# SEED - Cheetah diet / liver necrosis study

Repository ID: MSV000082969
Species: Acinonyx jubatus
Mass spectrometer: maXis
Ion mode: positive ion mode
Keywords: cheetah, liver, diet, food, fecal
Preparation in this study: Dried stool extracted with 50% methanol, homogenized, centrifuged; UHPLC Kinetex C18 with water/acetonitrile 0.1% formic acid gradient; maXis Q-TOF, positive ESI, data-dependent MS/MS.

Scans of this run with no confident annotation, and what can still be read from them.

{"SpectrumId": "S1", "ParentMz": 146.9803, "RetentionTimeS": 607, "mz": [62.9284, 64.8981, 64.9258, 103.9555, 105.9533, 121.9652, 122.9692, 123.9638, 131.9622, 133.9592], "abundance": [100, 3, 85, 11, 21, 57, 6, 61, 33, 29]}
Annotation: Reads as inorganic or metal-containing ion.

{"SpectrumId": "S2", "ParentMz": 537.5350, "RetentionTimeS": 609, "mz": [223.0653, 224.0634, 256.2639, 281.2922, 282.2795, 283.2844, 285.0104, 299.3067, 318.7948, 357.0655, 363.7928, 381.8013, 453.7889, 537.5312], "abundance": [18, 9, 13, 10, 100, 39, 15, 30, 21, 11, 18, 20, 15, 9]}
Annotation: [M+H]+ of C34H68N2O2; probably N-[2-(hexadecanoylamino)ethyl]hexadecanamide, CCCCCCCCCCCCCCCC(=O)NCCNC(=O)CCCCCCCCCCCCCCC or a near isomer.

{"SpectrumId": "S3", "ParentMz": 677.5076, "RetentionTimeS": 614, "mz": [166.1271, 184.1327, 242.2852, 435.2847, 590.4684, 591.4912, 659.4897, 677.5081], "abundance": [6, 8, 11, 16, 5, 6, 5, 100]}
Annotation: [M+Na]+ of C37H70N2O7; a weak lead is CC(C)CCCCCCCCCCCC(=O)OC(CCCCCCCCCCCC(C)C)CC(=O)NCC(=O)NC(CO)C(=O)O or something close to it. Likely class: Carboxylic acids and derivatives. A better scan would help confirm this.
Annotated peaks: 677.5081 C37H70N2NaO7+ (precursor) | 435.2847 C22H40N2NaO5+ | 242.2852 C16H36N+ | 184.1327 C10H18NO2+
Possible structures for C37H70N2O7 [M+Na]+ (probability): CC(C)CCCCCCCCCCCC(=O)OC(CCCCCCCCCCCC(C)C)CC(=O)NCC(=O)NC(CO)C(=O)O: 0.39 | NAGlySer 15:0/17:0, CCCCCCCCCCCCCCC(=O)OC(CCCCCCCC)CCCCCCCC(=O)NCC(=O)NC(CO)C(=O)O: 0.06 | CCCC(C)CCCCCCCCCC(CC(=O)NCC(=O)NC(CO)C(=O)O)OC(=O)CCCCCCCCCCCC(C)C: 0.04 | other: 0.51

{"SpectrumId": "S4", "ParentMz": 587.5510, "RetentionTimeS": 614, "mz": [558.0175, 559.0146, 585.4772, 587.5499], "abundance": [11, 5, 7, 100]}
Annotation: Reads as inorganic or metal-containing ion. A better scan would help confirm this.

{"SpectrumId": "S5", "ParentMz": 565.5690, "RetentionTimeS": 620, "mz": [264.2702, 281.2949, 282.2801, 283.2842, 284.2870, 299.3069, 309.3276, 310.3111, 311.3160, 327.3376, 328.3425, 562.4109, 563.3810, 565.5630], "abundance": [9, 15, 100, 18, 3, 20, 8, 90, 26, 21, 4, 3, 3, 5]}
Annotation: [M+H]+ of C36H72N2O2; probably N-[2-(hexadecanoylamino)ethyl]octadecanamide, CCCCCCCCCCCCCCCCCC(=O)NCCNC(=O)CCCCCCCCCCCCCCC or a near isomer.
Annotated peaks: 565.5630 C36H73N2O2+ (precursor) | 327.3376 C20H43N2O+ | 310.3111 C20H40NO+ | 309.3276 C20H41N2+ | 299.3069 C18H39N2O+ | 282.2801 C18H36NO+ | 281.2949 C18H37N2+
Possible structures for C36H72N2O2 [M+H]+ (probability): N-[2-(hexadecanoylamino)ethyl]octadecanamide, CCCCCCCCCCCCCCCCCC(=O)NCCNC(=O)CCCCCCCCCCCCCCC: 0.73 | other: 0.27

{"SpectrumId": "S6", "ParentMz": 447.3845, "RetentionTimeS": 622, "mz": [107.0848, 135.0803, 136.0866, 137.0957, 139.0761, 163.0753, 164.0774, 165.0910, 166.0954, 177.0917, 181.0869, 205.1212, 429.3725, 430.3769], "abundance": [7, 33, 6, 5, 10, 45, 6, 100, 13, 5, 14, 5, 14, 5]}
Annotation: Ion C29H51O3+, likely [M+H]+ of C29H50O3; structure open. Likely class: Prenol lipids.
Annotated peaks: 429.3725 C29H49O2+ (H2O lost) | 181.0869 C10H13O3+ | 177.0917 C11H13O2+ | 165.0910 C10H13O2+ | 163.0753 C10H11O2+ | 139.0761 C8H11O2+ | 137.0957 C9H13O+ | 135.0803 C9H11O+ | 107.0848 C8H11+
Possible structures for C29H50O3 [M+H]+ (probability): Tocopherylquinone, CC1=C(C)C(=O)C(CCC(C)(O)CCCC(C)CCCC(C)CCCC(C)C)=C(C)C1=O: 0.50 | CC1=C(C)C(=O)C2(CCC(C)CCCC(C)CCCC(C)CCCC(C)C)OC2(C)C1=O: 0.06 | CC1=C(C)C2=C(CCC(C)(CCCC(C)CCCC(C)CCCC(C)C)O2)C(C)(O)C1=O: 0.06 | Cc1c(O)c(C)c2c(c1CO)OC(C)(CCCC(C)CCCC(C)CCCC(C)C)CC2: 0.05 | CC1=C(C)C(C)(O)C(=O)C2=C1OC(C)(CCCC(C)CCCC(C)CCCC(C)C)CC2: 0.04 | other: 0.29

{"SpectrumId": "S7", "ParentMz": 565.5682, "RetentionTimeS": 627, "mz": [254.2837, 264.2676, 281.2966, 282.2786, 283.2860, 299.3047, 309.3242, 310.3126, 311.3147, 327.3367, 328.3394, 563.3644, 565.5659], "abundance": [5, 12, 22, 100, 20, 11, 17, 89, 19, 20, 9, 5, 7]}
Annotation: [M+H]+ of C36H72N2O2; probably N-[2-(hexadecanoylamino)ethyl]octadecanamide, CCCCCCCCCCCCCCCCCC(=O)NCCNC(=O)CCCCCCCCCCCCCCC or a near isomer. Likely class: Fatty Acyls.
Annotated peaks: 565.5659 C36H73N2O2+ (precursor) | 327.3367 C20H43N2O+ | 299.3047 C18H39N2O+ | 282.2786 C18H36NO+ | 264.2676 C18H34N+ | 254.2837 C17H36N+
Possible structures for C36H72N2O2 [M+H]+ (probability): N-[2-(hexadecanoylamino)ethyl]octadecanamide, CCCCCCCCCCCCCCCCCC(=O)NCCNC(=O)CCCCCCCCCCCCCCC: 0.73 | other: 0.27

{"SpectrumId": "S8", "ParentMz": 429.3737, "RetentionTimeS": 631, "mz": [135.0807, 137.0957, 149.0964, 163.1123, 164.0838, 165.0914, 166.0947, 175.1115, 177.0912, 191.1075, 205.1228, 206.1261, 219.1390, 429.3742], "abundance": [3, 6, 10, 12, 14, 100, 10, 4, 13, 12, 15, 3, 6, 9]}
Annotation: Ion C29H49O2+, likely [M+H]+ of C29H48O2; structure open. Likely class: Prenol lipids.
Annotated peaks: 429.3742 C29H49O2+ (precursor) | 205.1228 C13H17O2+ | 191.1075 C12H15O2+ | 177.0912 C11H13O2+ | 175.1115 C12H15O+ | 165.0914 C10H13O2+ | 164.0838 C10H12O2+• | 163.1123 C11H15O+ | 149.0964 C10H13O+ | 137.0957 C9H13O+
Possible structures for C29H48O2 [M+H]+ (probability): C=C(C)CCCC(C)CCCC(C)CCCC1(C)CCc2c(C)c(O)c(C)c(C)c2O1: 0.30 | C=C(C)C(CCC(C)CCCC(C)C)CCC1(C)CCc2c(C)c(O)c(C)c(C)c2O1: 0.03 | other: 0.67

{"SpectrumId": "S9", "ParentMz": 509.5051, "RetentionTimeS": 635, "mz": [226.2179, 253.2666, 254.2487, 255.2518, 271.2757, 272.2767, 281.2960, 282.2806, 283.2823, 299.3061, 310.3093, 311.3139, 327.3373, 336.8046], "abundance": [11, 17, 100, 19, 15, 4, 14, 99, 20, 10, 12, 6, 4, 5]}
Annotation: Ion formula C32H65N2O2+; adduct and structure open. A better scan would help confirm this.

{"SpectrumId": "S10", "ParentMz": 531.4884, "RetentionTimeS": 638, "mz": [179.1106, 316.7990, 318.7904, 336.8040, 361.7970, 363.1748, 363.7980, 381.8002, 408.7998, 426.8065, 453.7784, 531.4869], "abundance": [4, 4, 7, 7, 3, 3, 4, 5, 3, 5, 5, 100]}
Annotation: Ion formula C32H64N2NaO2+; adduct and structure open. This ion alone may not settle the call.

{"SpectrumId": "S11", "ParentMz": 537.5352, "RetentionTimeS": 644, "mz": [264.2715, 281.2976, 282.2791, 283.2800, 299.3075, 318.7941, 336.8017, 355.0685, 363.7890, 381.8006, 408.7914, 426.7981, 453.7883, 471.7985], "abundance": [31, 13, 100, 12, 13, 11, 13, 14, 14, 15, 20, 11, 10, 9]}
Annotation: Best ion formula, uncertain: C34H69N2O2+. Some main peaks are unassigned, so the spectrum may be mixed.

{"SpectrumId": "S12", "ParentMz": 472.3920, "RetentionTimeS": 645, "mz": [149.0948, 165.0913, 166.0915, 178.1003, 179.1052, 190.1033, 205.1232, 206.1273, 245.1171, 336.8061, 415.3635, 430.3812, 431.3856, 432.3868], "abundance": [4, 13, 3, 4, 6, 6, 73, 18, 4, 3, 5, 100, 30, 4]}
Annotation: Ranked ion formulas (unconfirmed): C27H55NO3P+ 0.20. Mass differences fit C2H2O to 430.3812.

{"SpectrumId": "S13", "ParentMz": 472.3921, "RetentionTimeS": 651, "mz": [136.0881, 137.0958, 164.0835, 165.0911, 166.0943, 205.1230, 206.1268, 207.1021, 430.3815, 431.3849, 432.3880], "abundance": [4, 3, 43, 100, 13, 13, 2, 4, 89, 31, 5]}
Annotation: Ranked ion formulas (unconfirmed): C27H55NO3P+ 0.31. Mass differences fit C2H2O to 430.3815.

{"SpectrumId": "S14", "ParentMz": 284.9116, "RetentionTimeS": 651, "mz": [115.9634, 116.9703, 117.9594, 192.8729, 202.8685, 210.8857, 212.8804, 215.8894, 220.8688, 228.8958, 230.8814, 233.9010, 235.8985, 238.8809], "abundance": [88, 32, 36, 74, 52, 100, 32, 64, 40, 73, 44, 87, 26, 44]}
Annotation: Reads as inorganic or metal-containing ion.

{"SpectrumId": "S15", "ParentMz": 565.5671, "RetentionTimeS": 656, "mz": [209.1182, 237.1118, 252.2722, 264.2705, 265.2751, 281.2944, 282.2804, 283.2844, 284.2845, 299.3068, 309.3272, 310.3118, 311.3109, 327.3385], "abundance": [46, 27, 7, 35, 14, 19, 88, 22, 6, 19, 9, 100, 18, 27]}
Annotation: [M+H]+ of C36H72N2O2; probably N-[2-(hexadecanoylamino)ethyl]octadecanamide, CCCCCCCCCCCCCCCCCC(=O)NCCNC(=O)CCCCCCCCCCCCCCC or a near isomer.

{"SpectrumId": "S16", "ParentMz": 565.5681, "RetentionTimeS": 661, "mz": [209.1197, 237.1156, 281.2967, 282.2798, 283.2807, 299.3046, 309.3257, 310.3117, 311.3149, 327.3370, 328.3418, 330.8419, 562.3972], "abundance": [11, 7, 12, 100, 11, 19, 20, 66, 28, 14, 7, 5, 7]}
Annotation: [M+H]+ of C36H72N2O2; probably N-[2-(hexadecanoylamino)ethyl]octadecanamide, CCCCCCCCCCCCCCCCCC(=O)NCCNC(=O)CCCCCCCCCCCCCCC or a near isomer. Likely class: Fatty Acyls.
Annotated peaks: 327.3370 C20H43N2O+ | 310.3117 C20H40NO+ | 309.3257 C20H41N2+ | 299.3046 C18H39N2O+ | 282.2798 C18H36NO+
Possible structures for C36H72N2O2 [M+H]+ (probability): N-[2-(hexadecanoylamino)ethyl]octadecanamide, CCCCCCCCCCCCCCCCCC(=O)NCCNC(=O)CCCCCCCCCCCCCCC: 0.73 | other: 0.27

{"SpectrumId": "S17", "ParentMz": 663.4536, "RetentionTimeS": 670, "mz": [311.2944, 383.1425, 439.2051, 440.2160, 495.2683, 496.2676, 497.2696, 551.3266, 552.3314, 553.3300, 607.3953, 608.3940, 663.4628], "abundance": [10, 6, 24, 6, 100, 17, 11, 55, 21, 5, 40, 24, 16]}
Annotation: Best ion formula, uncertain: C42H64O4P+. This ion alone may not settle the call.

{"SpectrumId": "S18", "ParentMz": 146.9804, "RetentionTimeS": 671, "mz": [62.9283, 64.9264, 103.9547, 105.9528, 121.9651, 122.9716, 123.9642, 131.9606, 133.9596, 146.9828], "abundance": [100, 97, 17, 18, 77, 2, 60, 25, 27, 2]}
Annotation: Reads as inorganic or metal-containing ion.

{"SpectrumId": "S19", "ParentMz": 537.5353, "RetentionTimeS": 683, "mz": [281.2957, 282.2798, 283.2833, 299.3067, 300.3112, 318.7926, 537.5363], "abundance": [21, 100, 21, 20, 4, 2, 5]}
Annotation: [M+H]+ of C34H68N2O2; a weak lead is N-[2-(hexadecanoylamino)ethyl]hexadecanamide, CCCCCCCCCCCCCCCC(=O)NCCNC(=O)CCCCCCCCCCCCCCC or something close to it. Likely class: Fatty Acyls.
Annotated peaks: 537.5363 C34H69N2O2+ (precursor) | 299.3067 C18H39N2O+ | 282.2798 C18H36NO+ | 281.2957 C18H37N2+
Possible structures for C34H68N2O2 [M+H]+ (probability): N-[2-(hexadecanoylamino)ethyl]hexadecanamide, CCCCCCCCCCCCCCCC(=O)NCCNC(=O)CCCCCCCCCCCCCCC: 0.68 | other: 0.32

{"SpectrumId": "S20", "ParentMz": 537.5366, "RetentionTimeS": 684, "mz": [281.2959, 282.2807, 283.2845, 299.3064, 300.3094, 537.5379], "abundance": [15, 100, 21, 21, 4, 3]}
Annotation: Best ion formula, uncertain: C34H69N2O2+. A better scan would help confirm this.

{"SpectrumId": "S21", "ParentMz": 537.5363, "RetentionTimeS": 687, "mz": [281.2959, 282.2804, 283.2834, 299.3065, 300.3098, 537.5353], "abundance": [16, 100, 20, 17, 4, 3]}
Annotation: Ion formula C34H69N2O2+; adduct and structure open.

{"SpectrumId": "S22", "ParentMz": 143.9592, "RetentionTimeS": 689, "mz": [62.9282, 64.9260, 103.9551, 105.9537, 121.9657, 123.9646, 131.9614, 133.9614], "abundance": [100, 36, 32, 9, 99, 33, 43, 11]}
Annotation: Reads as inorganic or metal-containing ion.

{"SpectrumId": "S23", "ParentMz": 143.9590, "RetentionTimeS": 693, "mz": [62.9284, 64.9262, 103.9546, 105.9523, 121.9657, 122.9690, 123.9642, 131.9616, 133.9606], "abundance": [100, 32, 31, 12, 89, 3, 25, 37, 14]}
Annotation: Reads as inorganic or metal-containing ion.

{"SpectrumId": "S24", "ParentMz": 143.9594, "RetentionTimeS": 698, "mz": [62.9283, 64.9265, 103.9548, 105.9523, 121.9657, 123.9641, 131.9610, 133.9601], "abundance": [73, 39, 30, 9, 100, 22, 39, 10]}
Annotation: Reads as inorganic or metal-containing ion.

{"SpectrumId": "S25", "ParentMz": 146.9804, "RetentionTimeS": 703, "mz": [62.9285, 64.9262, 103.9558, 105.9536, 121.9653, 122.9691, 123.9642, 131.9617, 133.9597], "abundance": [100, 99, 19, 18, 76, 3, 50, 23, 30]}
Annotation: Reads as inorganic or metal-containing ion.

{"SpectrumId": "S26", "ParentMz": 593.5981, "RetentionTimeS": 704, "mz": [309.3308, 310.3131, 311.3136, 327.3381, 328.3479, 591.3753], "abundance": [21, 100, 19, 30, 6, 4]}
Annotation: Best ion formula, uncertain: C38H77N2O2+. The call may need more than this one scan.

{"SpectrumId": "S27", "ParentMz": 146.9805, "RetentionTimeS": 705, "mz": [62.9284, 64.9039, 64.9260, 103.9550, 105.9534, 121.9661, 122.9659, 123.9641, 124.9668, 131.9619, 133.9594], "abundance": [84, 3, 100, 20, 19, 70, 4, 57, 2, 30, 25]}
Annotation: Reads as inorganic or metal-containing ion.

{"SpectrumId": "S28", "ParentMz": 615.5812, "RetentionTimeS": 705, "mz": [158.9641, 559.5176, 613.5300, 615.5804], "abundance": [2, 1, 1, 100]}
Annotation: Reads as inorganic or metal-containing ion. A better scan would help confirm this.

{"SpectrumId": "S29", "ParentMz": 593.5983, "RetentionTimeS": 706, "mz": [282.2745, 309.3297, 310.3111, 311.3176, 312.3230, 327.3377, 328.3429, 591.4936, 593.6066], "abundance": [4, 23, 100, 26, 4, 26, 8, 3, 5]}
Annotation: [M+H]+ of C38H76N2O2; probably CCCCCCCCCCCCCCCCCC(=O)NCCNC(=O)CCCCCCCCCCCCCCCCC or a near isomer. Likely class: Fatty Acyls.
Annotated peaks: 327.3377 C20H43N2O+ | 310.3111 C20H40NO+
Possible structures for C38H76N2O2 [M+H]+ (probability): CCCCCCCCCCCCCCCCCC(=O)NCCNC(=O)CCCCCCCCCCCCCCCCC: 0.75 | other: 0.25
